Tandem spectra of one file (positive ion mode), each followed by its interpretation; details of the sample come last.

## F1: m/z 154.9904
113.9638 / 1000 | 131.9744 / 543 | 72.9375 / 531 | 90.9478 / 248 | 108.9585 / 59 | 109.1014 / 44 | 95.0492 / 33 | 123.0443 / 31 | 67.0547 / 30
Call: Reads as inorganic or metal-containing ion. Retention 34 s.

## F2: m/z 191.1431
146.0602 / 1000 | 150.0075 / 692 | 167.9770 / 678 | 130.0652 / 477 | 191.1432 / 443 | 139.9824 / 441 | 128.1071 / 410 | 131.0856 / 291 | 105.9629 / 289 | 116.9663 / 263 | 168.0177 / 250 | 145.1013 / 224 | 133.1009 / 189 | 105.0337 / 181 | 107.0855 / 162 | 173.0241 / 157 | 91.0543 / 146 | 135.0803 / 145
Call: Best ion formula, uncertain: C13H19O+. Some main peaks are unassigned, so the spectrum may be mixed. Retention 41 s.

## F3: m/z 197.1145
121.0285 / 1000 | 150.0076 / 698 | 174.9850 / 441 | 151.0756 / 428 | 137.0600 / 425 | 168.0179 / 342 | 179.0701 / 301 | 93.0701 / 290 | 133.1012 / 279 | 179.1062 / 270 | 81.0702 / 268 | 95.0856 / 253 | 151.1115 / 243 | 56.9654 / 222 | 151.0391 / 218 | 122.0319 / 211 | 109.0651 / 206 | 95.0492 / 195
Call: No annotation. Retention 40 s.

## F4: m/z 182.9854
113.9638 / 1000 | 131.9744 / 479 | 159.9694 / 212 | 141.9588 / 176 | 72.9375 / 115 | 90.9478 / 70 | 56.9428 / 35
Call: Reads as inorganic or metal-containing ion. Retention 34 s.

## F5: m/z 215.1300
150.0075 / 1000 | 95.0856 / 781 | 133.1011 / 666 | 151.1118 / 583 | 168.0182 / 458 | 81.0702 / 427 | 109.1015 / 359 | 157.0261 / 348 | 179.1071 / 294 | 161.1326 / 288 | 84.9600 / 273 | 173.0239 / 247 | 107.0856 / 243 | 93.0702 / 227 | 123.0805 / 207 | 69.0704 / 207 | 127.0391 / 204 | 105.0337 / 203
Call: Small ions: 161.1326 C12H17+, 151.1118 C10H15O+, 109.1015 C8H13+, 107.0856 C8H11+, 95.0856 C7H11+, 93.0702 C7H9+, 81.0702 C6H9+, 69.0704 C5H9+. Retention 37 s.

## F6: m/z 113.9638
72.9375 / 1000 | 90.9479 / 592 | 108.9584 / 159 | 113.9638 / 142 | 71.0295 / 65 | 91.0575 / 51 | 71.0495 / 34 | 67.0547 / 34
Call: Likely iron adduct ion: FeC2H4NO+. Retention 36 s.

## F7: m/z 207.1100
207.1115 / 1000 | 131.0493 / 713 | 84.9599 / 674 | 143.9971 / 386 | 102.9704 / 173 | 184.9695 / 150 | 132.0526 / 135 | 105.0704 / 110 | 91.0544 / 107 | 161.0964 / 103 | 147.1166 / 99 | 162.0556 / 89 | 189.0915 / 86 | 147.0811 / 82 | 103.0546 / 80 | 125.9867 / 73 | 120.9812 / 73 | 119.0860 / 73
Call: Best ion formula, uncertain: C9H16N2NaO2+. Another ion of the same compound would help confirm this. Some main peaks are unassigned, so the spectrum may be mixed. Retention 38 s.

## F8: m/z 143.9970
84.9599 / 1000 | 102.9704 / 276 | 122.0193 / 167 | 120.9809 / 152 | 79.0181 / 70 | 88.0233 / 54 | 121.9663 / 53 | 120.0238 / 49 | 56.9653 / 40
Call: Reads as inorganic or metal-containing ion. Retention 37 s.

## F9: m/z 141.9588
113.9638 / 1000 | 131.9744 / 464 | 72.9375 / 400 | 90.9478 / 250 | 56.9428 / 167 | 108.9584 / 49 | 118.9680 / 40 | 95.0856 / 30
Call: Reads as inorganic or metal-containing ion. Retention 34 s.

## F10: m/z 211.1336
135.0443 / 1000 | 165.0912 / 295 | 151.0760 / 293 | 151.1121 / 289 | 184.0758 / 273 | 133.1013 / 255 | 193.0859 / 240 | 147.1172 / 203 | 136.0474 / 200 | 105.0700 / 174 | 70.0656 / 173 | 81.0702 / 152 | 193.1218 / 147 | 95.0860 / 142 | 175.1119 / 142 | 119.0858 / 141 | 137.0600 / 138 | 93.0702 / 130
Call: Losses from the precursor: 2 H2O to 175.1119, C2H6O to 165.0912, C2H4O2 to 151.1121, CH2O2 + H2O to 147.1172. Small ions: 151.1121 C10H15O+, 151.0760 C9H11O2+, 147.1172 C11H15+, 133.1013 C10H13+, 119.0858 C9H11+, 105.0700 C8H9+, 95.0860 C7H11+, 93.0702 C7H9+, 81.0702 C6H9+. Retention 38 s.

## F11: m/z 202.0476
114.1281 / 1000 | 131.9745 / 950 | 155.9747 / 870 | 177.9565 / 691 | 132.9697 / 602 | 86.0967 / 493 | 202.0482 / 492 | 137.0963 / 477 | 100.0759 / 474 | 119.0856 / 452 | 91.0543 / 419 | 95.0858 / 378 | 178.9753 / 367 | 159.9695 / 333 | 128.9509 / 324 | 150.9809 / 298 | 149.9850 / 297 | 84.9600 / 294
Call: Best ion formula, uncertain: C9H9NNaO3+. Another ion of the same compound would help confirm this. Some main peaks are unassigned, so the spectrum may be mixed. Retention 36 s.

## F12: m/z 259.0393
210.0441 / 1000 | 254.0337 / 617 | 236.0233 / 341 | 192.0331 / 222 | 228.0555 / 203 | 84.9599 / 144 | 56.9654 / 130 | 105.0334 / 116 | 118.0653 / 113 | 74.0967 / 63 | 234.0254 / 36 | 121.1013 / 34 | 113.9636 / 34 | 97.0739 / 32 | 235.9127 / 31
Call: Reads as metal adduct ion. Retention 38 s.

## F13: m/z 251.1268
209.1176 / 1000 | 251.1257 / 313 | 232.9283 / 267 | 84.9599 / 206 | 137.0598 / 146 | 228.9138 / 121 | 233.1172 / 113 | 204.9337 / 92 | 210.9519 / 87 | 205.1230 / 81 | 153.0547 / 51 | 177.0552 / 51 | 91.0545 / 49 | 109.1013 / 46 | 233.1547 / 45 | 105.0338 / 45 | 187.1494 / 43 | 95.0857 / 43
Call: Best ion formula, uncertain: C14H19O4+. This scan alone may not settle the call. Retention 40 s.
Assigned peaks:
  91.0545 C7H7+
  95.0857 C7H11+
  105.0338 C7H5O+
  109.1013 C8H13+
  137.0598 C8H9O2+
  153.0547 C8H9O3+
  177.0552 C10H9O3+
  205.1230 C13H17O2+
  209.1176 C12H17O3+
  233.1172 C14H17O3+
  251.1257 C14H19O4+ (precursor)

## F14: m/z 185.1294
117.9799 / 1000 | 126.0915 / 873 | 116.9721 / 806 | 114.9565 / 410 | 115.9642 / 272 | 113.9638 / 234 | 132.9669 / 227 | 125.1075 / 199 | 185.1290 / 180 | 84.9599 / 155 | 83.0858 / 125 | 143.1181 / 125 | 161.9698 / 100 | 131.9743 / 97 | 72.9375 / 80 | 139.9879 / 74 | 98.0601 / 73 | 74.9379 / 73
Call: C9H17N2O2+; most likely C9H16N2O2 as [M+H]+. No structure assigned. Some main peaks are unassigned, so the spectrum may be mixed. Retention 32 s.

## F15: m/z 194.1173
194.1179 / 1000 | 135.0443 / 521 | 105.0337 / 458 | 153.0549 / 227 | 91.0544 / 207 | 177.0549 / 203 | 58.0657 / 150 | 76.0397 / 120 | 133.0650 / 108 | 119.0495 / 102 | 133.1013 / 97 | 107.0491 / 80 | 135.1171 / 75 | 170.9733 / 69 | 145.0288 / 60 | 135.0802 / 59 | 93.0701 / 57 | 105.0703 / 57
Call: Best ion formula, uncertain: C11H16NO2+. Retention 36 s.
Assigned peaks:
  58.0657 C3H8N+
  76.0397 C2H6NO2+
  91.0544 C7H7+
  93.0701 C7H9+
  105.0337 C7H5O+
  105.0703 C8H9+
  107.0491 C7H7O+
  119.0495 C8H7O+
  133.0650 C9H9O+
  133.1013 C10H13+
  135.0443 C8H7O2+
  135.0802 C9H11O+
  135.1171 C10H15+
  194.1179 C11H16NO2+ (precursor)

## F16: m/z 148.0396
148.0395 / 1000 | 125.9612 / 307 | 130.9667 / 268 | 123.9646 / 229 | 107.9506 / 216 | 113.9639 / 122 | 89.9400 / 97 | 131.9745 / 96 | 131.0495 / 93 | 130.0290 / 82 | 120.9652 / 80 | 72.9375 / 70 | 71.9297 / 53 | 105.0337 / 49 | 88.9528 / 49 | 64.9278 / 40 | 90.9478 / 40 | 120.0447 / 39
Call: Composition C8H6NO2+; not identified further. This scan alone may not settle the call. Retention 32 s.

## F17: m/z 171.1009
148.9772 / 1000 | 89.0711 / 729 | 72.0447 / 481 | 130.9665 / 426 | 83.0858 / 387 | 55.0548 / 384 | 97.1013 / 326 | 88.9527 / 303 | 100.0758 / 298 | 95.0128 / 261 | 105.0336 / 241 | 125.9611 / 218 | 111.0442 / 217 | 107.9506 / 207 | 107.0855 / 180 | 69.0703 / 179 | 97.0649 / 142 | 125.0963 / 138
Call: Composition C9H15O3+; not identified further. Some main peaks are unassigned, so the spectrum may be mixed. Retention 39 s.

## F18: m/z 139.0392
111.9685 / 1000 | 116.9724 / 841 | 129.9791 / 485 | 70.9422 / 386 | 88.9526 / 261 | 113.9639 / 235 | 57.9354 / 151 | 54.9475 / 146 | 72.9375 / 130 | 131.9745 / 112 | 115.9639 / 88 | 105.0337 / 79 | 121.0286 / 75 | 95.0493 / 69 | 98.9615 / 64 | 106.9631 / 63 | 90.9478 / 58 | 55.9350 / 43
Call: C7H7O3+; most likely C7H6O3 as [M+H]+. No structure assigned. Some main peaks are unassigned, so the spectrum may be mixed. Retention 32 s.

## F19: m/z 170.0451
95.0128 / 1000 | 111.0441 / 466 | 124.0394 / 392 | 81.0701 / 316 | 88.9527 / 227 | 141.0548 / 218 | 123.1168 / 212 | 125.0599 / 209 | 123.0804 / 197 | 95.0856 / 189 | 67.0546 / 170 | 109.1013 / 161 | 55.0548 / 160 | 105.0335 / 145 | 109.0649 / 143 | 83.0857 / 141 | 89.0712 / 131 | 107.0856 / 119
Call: Likely N-(2-furoyl)glycine, O=C(O)CNC(=O)c1ccco1 or a close isomer (C7H7NO4, [M+H]+). Retention 39 s.

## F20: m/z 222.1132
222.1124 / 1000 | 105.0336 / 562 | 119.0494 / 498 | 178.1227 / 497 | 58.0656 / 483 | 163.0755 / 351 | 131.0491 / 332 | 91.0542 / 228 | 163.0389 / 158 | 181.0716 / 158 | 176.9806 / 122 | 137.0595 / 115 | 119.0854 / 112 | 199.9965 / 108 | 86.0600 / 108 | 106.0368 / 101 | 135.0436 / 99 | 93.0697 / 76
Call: C12H16NO3+; most likely C12H16NO3 as [M]+. No structure assigned. Retention 39 s.
Ranked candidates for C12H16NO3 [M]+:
  C[N+](C)(C)C(C(=O)O)C(=O)c1ccccc1 (in silico) (0.17)
  something else (0.83)
Assigned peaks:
  58.0656 C3H8N+
  86.0600 C4H8NO+
  91.0542 C7H7+
  93.0697 C7H9+
  105.0336 C7H5O+
  119.0494 C8H7O+
  119.0854 C9H11+
  131.0491 C9H7O+
  135.0436 C8H7O2+
  137.0595 C8H9O2+
  163.0389 C9H7O3+
  163.0755 C10H11O2+
  178.1227 C11H16NO+
  222.1124 C12H16NO3+ (precursor)

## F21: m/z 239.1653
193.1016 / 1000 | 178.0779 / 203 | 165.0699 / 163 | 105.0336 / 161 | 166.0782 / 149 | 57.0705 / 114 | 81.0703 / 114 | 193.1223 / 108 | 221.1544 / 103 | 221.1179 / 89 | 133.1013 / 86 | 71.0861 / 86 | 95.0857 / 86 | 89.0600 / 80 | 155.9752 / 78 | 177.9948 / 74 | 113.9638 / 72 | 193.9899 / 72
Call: Best ion formula, uncertain: C14H23O3+. This scan alone may not settle the call. Some main peaks are unassigned, so the spectrum may be mixed. Retention 33 s.

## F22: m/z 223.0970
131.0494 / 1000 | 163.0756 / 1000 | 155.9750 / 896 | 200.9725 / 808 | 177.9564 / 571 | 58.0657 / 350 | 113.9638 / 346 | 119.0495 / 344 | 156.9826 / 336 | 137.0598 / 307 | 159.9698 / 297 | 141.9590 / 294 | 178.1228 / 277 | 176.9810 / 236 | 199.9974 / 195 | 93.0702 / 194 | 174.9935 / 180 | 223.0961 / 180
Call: Composition C12H15O4+; not identified further. Possibly formed in the source. Some main peaks are unassigned, so the spectrum may be mixed. Retention 38 s.

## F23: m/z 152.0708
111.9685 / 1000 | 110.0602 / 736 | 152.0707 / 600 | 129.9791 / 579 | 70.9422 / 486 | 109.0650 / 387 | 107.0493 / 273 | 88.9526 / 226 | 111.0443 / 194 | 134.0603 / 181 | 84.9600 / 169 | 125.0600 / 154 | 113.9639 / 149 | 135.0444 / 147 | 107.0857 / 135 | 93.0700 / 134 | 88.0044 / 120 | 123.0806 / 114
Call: C8H10NO2+; most likely C8H9NO2 as [M+H]+. No structure assigned. Retention 33 s.

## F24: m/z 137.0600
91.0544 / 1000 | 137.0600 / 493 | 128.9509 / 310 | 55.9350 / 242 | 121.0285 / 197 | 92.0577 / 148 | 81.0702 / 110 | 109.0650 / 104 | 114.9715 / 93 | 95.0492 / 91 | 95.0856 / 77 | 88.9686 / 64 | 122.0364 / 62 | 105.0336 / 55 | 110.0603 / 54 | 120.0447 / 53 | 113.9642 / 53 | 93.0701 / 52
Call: C8H9O2+; most likely C8H8O2 as [M+H]+. No structure assigned. Retention 33 s.
Assigned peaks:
  81.0702 C6H9+
  91.0544 C7H7+
  93.0701 C7H9+
  95.0492 C6H7O+
  105.0336 C7H5O+
  109.0650 C7H9O+
  121.0285 C7H5O2+
  137.0600 C8H9O2+ (precursor)

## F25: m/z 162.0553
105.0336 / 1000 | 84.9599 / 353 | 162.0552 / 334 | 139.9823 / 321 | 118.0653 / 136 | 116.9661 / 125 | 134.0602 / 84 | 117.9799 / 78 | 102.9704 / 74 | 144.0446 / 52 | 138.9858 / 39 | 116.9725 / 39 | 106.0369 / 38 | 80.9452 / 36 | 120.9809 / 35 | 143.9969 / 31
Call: Best ion formula, uncertain: C9H8NO2+. Retention 35 s.
Ranked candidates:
  Hippuric acid, O=C(O)CNC(=O)c1ccccc1 as [M+H-H2O]+ (0.30)
  2-phenyloxazol-5(4H)-one, O=C1CN=C(c2ccccc2)O1 as [M+H]+ (0.03)
  something else (0.67)
Assigned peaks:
  105.0336 C7H5O+
  118.0653 C8H8N+
  134.0602 C8H8NO+
  144.0446 C9H6NO+
  162.0552 C9H8NO2+ (precursor)

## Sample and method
Acquired on: Q Exactive
Study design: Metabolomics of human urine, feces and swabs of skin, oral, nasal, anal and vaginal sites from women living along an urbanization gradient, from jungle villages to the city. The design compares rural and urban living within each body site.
Method: C18 positive ESI, Q Exactive
Run type: blank
Study: Amerindians UrbanizationGradient
Accession: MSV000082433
